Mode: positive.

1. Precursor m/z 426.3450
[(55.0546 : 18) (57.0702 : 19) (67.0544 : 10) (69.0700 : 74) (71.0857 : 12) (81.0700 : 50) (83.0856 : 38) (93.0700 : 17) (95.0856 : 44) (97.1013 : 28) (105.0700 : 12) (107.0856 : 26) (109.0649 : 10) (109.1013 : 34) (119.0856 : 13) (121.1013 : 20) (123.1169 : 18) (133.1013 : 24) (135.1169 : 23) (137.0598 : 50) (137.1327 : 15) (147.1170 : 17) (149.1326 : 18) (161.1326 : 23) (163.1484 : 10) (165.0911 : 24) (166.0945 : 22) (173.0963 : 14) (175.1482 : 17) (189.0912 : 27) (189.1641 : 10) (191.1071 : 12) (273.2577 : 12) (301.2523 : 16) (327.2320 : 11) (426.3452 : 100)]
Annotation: Small ions: 163.1484 C12H19+, 161.1326 C12H17+, 149.1326 C11H17+, 147.1170 C11H15+, 137.1327 C10H17+, 137.0598 C8H9O2+, 135.1169 C10H15+, 133.1013 C10H13+, 123.1169 C9H15+, 119.0856 C9H11+, 109.1013 C8H13+, 109.0649 C7H9O+, 107.0856 C8H11+, 105.0700 C8H9+, 97.1013 C7H13+, 95.0856 C7H11+, 93.0700 C7H9+, 83.0856 C6H11+, 81.0700 C6H9+, 71.0857 C5H11+, 69.0700 C5H9+, 67.0544 C5H7+, 57.0702 C4H9+, 55.0546 C4H7+. RT 545 s.

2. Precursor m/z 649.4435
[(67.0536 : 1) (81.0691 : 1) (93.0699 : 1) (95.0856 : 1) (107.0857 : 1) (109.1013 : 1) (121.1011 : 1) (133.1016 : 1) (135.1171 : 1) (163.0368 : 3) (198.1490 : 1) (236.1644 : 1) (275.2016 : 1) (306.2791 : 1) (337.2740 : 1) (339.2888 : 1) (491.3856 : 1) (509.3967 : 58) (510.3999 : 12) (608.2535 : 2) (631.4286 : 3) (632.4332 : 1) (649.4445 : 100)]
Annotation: Ion formula probably C39H62NaO6+. Another ion of the same compound would help confirm this. RT 546 s.
Peaks:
- m/z 649.4445 precursor
- m/z 509.3967 C32H54NaO3+
- m/z 163.0368 C7H8NaO3+

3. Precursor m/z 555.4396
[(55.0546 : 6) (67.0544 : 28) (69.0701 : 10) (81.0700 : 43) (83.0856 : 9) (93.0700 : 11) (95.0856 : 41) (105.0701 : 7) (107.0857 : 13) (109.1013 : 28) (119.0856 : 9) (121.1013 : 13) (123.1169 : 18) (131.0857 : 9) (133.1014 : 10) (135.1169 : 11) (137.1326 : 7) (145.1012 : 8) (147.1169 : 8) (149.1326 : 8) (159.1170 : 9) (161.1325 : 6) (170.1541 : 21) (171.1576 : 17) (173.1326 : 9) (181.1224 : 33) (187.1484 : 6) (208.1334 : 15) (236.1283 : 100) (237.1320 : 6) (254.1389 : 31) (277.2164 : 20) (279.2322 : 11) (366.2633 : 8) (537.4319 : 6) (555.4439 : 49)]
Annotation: Ion formula probably C34H60NaO4+. Another ion of the same compound would help confirm this. RT 546 s.
Peaks:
- m/z 555.4439 precursor
- m/z 279.2322 C18H31O2+
- m/z 277.2164 C18H29O2+
- m/z 187.1484 C14H19+
- m/z 181.1224 C11H17O2+
- m/z 173.1326 C13H17+
- m/z 161.1325 C12H17+
- m/z 159.1170 C12H15+
- m/z 149.1326 C11H17+
- m/z 147.1169 C11H15+
- m/z 145.1012 C11H13+
- m/z 137.1326 C10H17+
- m/z 135.1169 C10H15+
- m/z 133.1014 C10H13+
- m/z 131.0857 C10H11+
- m/z 123.1169 C9H15+
- m/z 119.0856 C9H11+
- m/z 109.1013 C8H13+
- m/z 107.0857 C8H11+
- m/z 105.0701 C8H9+
- m/z 95.0856 C7H11+
- m/z 93.0700 C7H9+
- m/z 83.0856 C6H11+
- m/z 81.0700 C6H9+
- m/z 69.0701 C5H9+
- m/z 67.0544 C5H7+
- m/z 55.0546 C4H7+

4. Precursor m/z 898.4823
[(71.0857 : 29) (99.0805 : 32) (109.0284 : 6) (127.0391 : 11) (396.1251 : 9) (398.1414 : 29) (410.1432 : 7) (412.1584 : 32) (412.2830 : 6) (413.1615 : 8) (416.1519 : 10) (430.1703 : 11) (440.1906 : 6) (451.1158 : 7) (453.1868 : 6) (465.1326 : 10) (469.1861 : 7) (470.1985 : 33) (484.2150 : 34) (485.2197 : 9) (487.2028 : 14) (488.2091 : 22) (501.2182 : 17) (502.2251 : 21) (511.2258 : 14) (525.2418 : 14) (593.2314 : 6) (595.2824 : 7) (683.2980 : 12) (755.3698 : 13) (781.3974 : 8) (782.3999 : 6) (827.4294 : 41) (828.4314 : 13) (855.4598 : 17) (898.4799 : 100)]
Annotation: C44H74NaO17+; most likely C44H74O17 as [M+Na]+. No structure assigned. What was isolated is the M+1 isotope of that ion. RT 547 s.

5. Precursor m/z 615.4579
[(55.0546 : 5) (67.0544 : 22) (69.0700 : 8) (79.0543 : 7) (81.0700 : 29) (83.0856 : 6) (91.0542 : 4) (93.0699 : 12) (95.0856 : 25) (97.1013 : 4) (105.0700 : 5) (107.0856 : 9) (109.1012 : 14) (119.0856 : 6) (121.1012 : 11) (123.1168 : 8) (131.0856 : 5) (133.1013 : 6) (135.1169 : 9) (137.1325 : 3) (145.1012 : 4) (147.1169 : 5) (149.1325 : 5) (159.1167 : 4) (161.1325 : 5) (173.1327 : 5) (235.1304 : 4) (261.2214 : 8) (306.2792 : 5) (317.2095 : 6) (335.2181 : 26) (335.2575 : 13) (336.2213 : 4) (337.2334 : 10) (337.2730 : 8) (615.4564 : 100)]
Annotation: Ion formula probably C36H64NaO6+. A better scan would help confirm this. RT 547 s.
Peaks:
- m/z 615.4564 precursor
- m/z 337.2730 C21H37O3+
- m/z 335.2575 C21H35O3+
- m/z 317.2095 C18H30NaO3+
- m/z 261.2214 C18H29O+
- m/z 235.1304 C12H20NaO3+
- m/z 173.1327 C13H17+
- m/z 161.1325 C12H17+
- m/z 159.1167 C12H15+
- m/z 149.1325 C11H17+
- m/z 147.1169 C11H15+
- m/z 145.1012 C11H13+
- m/z 137.1325 C10H17+
- m/z 135.1169 C10H15+
- m/z 133.1013 C10H13+
- m/z 131.0856 C10H11+
- m/z 123.1168 C9H15+
- m/z 119.0856 C9H11+
- m/z 109.1012 C8H13+
- m/z 107.0856 C8H11+
- m/z 105.0700 C8H9+
- m/z 97.1013 C7H13+
- m/z 95.0856 C7H11+
- m/z 93.0699 C7H9+
- m/z 91.0542 C7H7+
- m/z 83.0856 C6H11+
- m/z 81.0700 C6H9+
- m/z 79.0543 C6H7+
- m/z 69.0700 C5H9+
- m/z 67.0544 C5H7+
- m/z 55.0546 C4H7+

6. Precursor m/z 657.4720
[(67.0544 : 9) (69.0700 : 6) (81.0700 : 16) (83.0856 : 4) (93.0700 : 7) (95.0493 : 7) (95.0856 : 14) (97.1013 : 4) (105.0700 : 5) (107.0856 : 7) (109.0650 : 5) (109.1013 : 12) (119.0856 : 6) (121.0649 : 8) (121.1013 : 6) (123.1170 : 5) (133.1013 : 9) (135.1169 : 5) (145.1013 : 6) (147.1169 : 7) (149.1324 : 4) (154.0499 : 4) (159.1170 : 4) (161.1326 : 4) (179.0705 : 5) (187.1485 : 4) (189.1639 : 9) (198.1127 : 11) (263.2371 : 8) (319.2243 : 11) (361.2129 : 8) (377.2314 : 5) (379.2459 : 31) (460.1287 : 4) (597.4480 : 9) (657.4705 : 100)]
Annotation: C38H66NaO7+; most likely C38H66O7 as [M+Na]+. No structure assigned. RT 547 s.
Peaks:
- m/z 657.4705 precursor
- m/z 597.4480 C36H62NaO5+
- m/z 379.2459 C20H36NaO5+
- m/z 319.2243 C18H32NaO3+
- m/z 263.2371 C18H31O+
- m/z 189.1639 C14H21+
- m/z 187.1485 C14H19+
- m/z 179.0705 C10H11O3+
- m/z 161.1326 C12H17+
- m/z 159.1170 C12H15+
- m/z 149.1324 C11H17+
- m/z 147.1169 C11H15+
- m/z 145.1013 C11H13+
- m/z 135.1169 C10H15+
- m/z 133.1013 C10H13+
- m/z 123.1170 C9H15+
- m/z 121.0649 C8H9O+
- m/z 119.0856 C9H11+
- m/z 109.1013 C8H13+
- m/z 109.0650 C7H9O+
- m/z 107.0856 C8H11+
- m/z 105.0700 C8H9+
- m/z 97.1013 C7H13+
- m/z 95.0856 C7H11+
- m/z 95.0493 C6H7O+
- m/z 93.0700 C7H9+
- m/z 83.0856 C6H11+
- m/z 81.0700 C6H9+
- m/z 69.0700 C5H9+
- m/z 67.0544 C5H7+

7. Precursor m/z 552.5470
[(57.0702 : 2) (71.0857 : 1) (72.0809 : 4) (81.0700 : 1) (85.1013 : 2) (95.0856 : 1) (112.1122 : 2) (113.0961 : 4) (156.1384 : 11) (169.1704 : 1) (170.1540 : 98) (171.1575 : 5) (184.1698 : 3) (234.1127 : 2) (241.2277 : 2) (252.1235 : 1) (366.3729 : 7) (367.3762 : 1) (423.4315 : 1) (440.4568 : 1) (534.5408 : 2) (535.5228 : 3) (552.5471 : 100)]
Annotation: C34H70N3O2+; most likely C34H69N3O2 as [M+H]+. No structure assigned. Class: Fatty Acyls. RT 547 s.
Ranked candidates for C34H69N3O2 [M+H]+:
- CCCCCCCCCCCCCCCCCCCC(=O)NCCCCNCCCNC(=O)CCCCCC (in silico) (0.12)
- something else (0.88)
Peaks:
- m/z 552.5471 precursor
- m/z 366.3729 C24H48NO+
- m/z 170.1540 C10H20NO+
- m/z 156.1384 C9H18NO+
- m/z 113.0961 C7H13O+

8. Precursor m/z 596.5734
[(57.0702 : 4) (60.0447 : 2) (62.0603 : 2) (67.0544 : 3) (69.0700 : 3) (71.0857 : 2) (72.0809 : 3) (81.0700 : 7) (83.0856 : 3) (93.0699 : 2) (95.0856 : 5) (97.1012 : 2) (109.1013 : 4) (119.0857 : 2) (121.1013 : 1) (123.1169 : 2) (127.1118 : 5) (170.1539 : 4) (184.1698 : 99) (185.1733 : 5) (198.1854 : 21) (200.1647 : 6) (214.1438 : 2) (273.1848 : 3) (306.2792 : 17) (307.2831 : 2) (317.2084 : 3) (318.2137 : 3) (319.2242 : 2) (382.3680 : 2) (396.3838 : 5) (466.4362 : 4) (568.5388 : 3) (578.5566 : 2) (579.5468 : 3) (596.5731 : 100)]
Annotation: Ranked ion formulas (unconfirmed): C36H74N3O3+ (89% of fragment height). Under C36H74N3O3+: fragments: 396.3838 C25H50NO2+, 306.2792 C20H36NO+, 200.1647 C11H22NO2+, 198.1854 C12H24NO+, 184.1698 C11H22NO+, 170.1539 C10H20NO+, 127.1118 C8H15O+, 109.1013 C8H13+, 95.0856 C7H11+, 81.0700 C6H9+, 57.0702 C4H9+. RT 548 s.

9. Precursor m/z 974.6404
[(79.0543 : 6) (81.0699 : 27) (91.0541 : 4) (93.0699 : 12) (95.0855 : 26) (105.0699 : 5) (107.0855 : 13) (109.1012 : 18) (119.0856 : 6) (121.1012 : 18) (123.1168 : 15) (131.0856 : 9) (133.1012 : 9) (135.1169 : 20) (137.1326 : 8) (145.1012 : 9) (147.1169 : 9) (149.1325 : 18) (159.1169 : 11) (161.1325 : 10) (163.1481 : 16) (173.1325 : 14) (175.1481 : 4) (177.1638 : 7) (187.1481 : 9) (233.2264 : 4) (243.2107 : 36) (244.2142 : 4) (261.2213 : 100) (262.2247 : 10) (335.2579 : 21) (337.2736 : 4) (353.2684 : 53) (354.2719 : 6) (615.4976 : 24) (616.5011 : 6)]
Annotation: Small ions: 173.1325 C13H17+, 163.1481 C12H19+, 161.1325 C12H17+, 159.1169 C12H15+, 149.1325 C11H17+, 147.1169 C11H15+, 145.1012 C11H13+, 137.1326 C10H17+, 135.1169 C10H15+, 133.1012 C10H13+, 131.0856 C10H11+, 123.1168 C9H15+, 119.0856 C9H11+, 109.1012 C8H13+, 107.0855 C8H11+, 105.0699 C8H9+, 95.0855 C7H11+, 93.0699 C7H9+, 81.0699 C6H9+, 79.0543 C6H7+. RT 548 s.

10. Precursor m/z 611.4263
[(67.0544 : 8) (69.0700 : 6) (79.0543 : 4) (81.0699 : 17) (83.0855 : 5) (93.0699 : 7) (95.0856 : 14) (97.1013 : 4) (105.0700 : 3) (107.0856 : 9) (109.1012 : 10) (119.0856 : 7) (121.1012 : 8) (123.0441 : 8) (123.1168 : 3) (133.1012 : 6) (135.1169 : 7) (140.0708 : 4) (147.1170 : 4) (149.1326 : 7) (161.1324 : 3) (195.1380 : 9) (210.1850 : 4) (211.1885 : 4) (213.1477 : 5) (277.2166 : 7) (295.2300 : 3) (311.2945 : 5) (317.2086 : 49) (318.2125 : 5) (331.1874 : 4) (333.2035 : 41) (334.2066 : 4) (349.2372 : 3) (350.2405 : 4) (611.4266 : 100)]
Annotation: Ion formula probably C36H60NaO6+. RT 549 s.
Peaks:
- m/z 611.4266 precursor
- m/z 349.2372 C21H33O4+
- m/z 333.2035 C18H30NaO4+
- m/z 331.1874 C18H28NaO4+
- m/z 317.2086 C18H30NaO3+
- m/z 311.2945 C20H39O2+
- m/z 277.2166 C18H29O2+
- m/z 213.1477 C12H21O3+
- m/z 195.1380 C12H19O2+
- m/z 161.1324 C12H17+
- m/z 149.1326 C11H17+
- m/z 147.1170 C11H15+
- m/z 135.1169 C10H15+
- m/z 133.1012 C10H13+
- m/z 123.1168 C9H15+
- m/z 123.0441 C7H7O2+
- m/z 119.0856 C9H11+
- m/z 109.1012 C8H13+
- m/z 107.0856 C8H11+
- m/z 105.0700 C8H9+
- m/z 97.1013 C7H13+
- m/z 95.0856 C7H11+
- m/z 93.0699 C7H9+
- m/z 83.0855 C6H11+
- m/z 81.0699 C6H9+
- m/z 79.0543 C6H7+
- m/z 69.0700 C5H9+
- m/z 67.0544 C5H7+

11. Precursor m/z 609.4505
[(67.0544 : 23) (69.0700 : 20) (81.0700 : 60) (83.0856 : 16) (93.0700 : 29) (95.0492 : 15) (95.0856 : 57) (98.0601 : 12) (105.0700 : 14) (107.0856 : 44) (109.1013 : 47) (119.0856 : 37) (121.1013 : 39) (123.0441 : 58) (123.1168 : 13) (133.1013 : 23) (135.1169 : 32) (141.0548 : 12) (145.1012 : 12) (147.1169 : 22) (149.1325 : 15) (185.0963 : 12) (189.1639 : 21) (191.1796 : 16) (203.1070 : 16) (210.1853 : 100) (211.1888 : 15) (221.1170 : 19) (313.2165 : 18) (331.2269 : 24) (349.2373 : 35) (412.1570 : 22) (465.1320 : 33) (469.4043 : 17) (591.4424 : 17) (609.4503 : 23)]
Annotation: Small ions: 149.1325 C11H17+, 147.1169 C11H15+, 145.1012 C11H13+, 141.0548 C7H9O3+, 135.1169 C10H15+, 133.1013 C10H13+, 123.1168 C9H15+, 123.0441 C7H7O2+, 119.0856 C9H11+, 109.1013 C8H13+, 107.0856 C8H11+, 105.0700 C8H9+, 98.0601 C5H8NO+, 95.0856 C7H11+, 95.0492 C6H7O+, 93.0700 C7H9+, 83.0856 C6H11+, 81.0700 C6H9+, 69.0700 C5H9+, 67.0544 C5H7+. RT 549 s.

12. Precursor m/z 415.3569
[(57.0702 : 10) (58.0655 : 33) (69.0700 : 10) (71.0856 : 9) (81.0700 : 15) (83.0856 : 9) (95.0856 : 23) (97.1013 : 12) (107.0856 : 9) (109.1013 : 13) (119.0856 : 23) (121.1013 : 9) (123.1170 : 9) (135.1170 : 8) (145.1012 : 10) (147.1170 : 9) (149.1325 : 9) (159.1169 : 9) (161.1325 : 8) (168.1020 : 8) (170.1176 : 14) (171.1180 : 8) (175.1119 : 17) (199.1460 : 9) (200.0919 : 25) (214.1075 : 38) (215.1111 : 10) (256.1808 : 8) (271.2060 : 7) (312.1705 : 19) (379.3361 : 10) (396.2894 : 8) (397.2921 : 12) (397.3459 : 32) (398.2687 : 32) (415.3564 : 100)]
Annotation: C28H47O2+; most likely C28H46O2 as [M+H]+. No structure assigned. A better scan would help confirm this. RT 549 s.
Ranked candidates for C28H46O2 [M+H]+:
- C=CC(C)(O)CCC(C)C1CCC2C3CC=C4CC(C)(O)CCC4(C)C3CCC12C (0.07)
- C=C(C)C1CCC2(O)CCC3C(CCC4C3(C)CCC3C(C)(C)C(O)CCC34C)C12 (0.04)
- something else (0.89)
Peaks:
- m/z 415.3564 precursor
- m/z 397.3459 C28H45O+
- m/z 379.3361 C28H43+
- m/z 271.2060 C19H27O+
- m/z 175.1119 C12H15O+
- m/z 161.1325 C12H17+
- m/z 159.1169 C12H15+
- m/z 149.1325 C11H17+
- m/z 147.1170 C11H15+
- m/z 145.1012 C11H13+
- m/z 135.1170 C10H15+
- m/z 123.1170 C9H15+
- m/z 119.0856 C9H11+
- m/z 109.1013 C8H13+
- m/z 107.0856 C8H11+
- m/z 97.1013 C7H13+
- m/z 95.0856 C7H11+
- m/z 83.0856 C6H11+
- m/z 81.0700 C6H9+
- m/z 71.0856 C5H11+
- m/z 69.0700 C5H9+
- m/z 57.0702 C4H9+

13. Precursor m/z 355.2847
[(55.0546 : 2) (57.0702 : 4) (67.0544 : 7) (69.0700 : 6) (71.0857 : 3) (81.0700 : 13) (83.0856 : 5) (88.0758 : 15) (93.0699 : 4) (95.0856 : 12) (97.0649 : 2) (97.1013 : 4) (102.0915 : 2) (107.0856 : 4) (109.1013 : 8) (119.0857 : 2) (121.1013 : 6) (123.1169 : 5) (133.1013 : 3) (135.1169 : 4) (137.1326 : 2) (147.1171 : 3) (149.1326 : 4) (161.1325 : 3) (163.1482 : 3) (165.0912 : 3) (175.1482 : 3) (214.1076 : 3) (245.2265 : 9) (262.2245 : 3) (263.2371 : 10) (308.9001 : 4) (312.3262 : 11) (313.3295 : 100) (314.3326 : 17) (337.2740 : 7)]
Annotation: Ion formula C21H39O4+; adduct and structure open. Much of the strong signal is not assigned to this ion. RT 550 s.

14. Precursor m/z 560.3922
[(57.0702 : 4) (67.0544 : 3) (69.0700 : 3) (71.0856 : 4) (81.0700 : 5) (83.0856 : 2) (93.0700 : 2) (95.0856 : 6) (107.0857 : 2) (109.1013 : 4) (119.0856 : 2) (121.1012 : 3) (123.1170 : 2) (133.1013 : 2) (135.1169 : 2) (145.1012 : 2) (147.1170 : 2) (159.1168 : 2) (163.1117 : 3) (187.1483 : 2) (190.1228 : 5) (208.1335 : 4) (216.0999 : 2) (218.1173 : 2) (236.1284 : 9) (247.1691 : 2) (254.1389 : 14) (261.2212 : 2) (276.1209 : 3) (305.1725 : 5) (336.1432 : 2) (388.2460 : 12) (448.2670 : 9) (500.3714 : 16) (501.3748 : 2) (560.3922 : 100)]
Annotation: C31H55NNaO6+; most likely C31H55NO6 as [M+Na]+. No structure assigned. A better scan would help confirm this. RT 552 s.
Peaks:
- m/z 560.3922 precursor
- m/z 500.3714 C29H51NNaO4+
- m/z 448.2670 C23H39NNaO6+
- m/z 388.2460 C21H35NNaO4+
- m/z 336.1432 C15H23NNaO6+
- m/z 305.1725 C16H26NaO4+
- m/z 276.1209 C13H19NNaO4+
- m/z 261.2212 C18H29O+
- m/z 254.1389 C13H20NO4+
- m/z 247.1691 C16H23O2+
- m/z 236.1284 C13H18NO3+
- m/z 218.1173 C13H16NO2+
- m/z 216.0999 C11H15NNaO2+
- m/z 208.1335 C12H18NO2+
- m/z 190.1228 C12H16NO+
- m/z 187.1483 C14H19+
- m/z 163.1117 C11H15O+
- m/z 159.1168 C12H15+
- m/z 147.1170 C11H15+
- m/z 145.1012 C11H13+
- m/z 135.1169 C10H15+
- m/z 133.1013 C10H13+
- m/z 123.1170 C9H15+
- m/z 119.0856 C9H11+
- m/z 109.1013 C8H13+
- m/z 107.0857 C8H11+
- m/z 95.0856 C7H11+
- m/z 93.0700 C7H9+
- m/z 83.0856 C6H11+
- m/z 81.0700 C6H9+
- m/z 71.0856 C5H11+
- m/z 69.0700 C5H9+
- m/z 67.0544 C5H7+
- m/z 57.0702 C4H9+

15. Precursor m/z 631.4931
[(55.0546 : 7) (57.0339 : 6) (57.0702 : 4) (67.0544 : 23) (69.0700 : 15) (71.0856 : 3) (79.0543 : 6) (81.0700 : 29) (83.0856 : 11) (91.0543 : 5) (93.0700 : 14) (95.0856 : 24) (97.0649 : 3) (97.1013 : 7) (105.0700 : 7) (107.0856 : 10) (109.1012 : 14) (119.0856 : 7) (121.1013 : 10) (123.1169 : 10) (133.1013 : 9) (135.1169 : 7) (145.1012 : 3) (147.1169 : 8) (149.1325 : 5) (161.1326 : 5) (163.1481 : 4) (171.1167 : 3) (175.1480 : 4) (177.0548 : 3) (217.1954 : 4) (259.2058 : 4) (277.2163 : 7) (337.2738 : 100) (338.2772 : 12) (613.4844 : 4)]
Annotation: Ion formula probably C39H67O6+. RT 552 s.
Peaks:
- m/z 613.4844 C39H65O5+
- m/z 337.2738 C21H37O3+
- m/z 277.2163 C18H29O2+
- m/z 259.2058 C18H27O+
- m/z 175.1480 C13H19+
- m/z 163.1481 C12H19+
- m/z 161.1326 C12H17+
- m/z 149.1325 C11H17+
- m/z 147.1169 C11H15+
- m/z 135.1169 C10H15+
- m/z 133.1013 C10H13+
- m/z 123.1169 C9H15+
- m/z 119.0856 C9H11+
- m/z 109.1012 C8H13+
- m/z 107.0856 C8H11+
- m/z 105.0700 C8H9+
- m/z 97.1013 C7H13+
- m/z 95.0856 C7H11+
- m/z 93.0700 C7H9+
- m/z 91.0543 C7H7+
- m/z 83.0856 C6H11+
- m/z 81.0700 C6H9+
- m/z 79.0543 C6H7+
- m/z 69.0700 C5H9+
- m/z 67.0544 C5H7+
- m/z 57.0339 C3H5O+
- m/z 55.0546 C4H7+

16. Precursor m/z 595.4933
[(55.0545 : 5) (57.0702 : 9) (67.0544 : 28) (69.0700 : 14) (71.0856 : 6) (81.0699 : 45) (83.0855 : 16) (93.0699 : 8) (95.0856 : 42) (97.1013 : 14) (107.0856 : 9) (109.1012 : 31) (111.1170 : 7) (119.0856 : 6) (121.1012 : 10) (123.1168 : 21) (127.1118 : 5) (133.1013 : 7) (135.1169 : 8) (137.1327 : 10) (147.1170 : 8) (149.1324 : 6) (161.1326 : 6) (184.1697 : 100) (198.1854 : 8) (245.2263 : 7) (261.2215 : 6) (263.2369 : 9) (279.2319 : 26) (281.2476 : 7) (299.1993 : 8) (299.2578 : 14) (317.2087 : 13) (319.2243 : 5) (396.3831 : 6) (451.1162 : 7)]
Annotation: C36H67O6+; most likely C36H66O6 as [M+H]+. No structure assigned. RT 552 s.
Peaks:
- m/z 299.2578 C18H35O3+
- m/z 281.2476 C18H33O2+
- m/z 279.2319 C18H31O2+
- m/z 263.2369 C18H31O+
- m/z 261.2215 C18H29O+
- m/z 245.2263 C18H29+
- m/z 161.1326 C12H17+
- m/z 149.1324 C11H17+
- m/z 147.1170 C11H15+
- m/z 137.1327 C10H17+
- m/z 135.1169 C10H15+
- m/z 133.1013 C10H13+
- m/z 127.1118 C8H15O+
- m/z 123.1168 C9H15+
- m/z 119.0856 C9H11+
- m/z 111.1170 C8H15+
- m/z 109.1012 C8H13+
- m/z 107.0856 C8H11+
- m/z 97.1013 C7H13+
- m/z 95.0856 C7H11+
- m/z 93.0699 C7H9+
- m/z 83.0855 C6H11+
- m/z 81.0699 C6H9+
- m/z 71.0856 C5H11+
- m/z 69.0700 C5H9+
- m/z 67.0544 C5H7+
- m/z 57.0702 C4H9+
- m/z 55.0545 C4H7+

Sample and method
Sample origin: Alternaria
Acquired on: Q Exactive
Extract: ethyl acetate
Material: fungal culture extract
Time: 3 weeks
Method: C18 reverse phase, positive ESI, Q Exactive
Title: Chemical and Genetic Fungal Diversity
Tags: LCMS, ALTERNARIA
MassIVE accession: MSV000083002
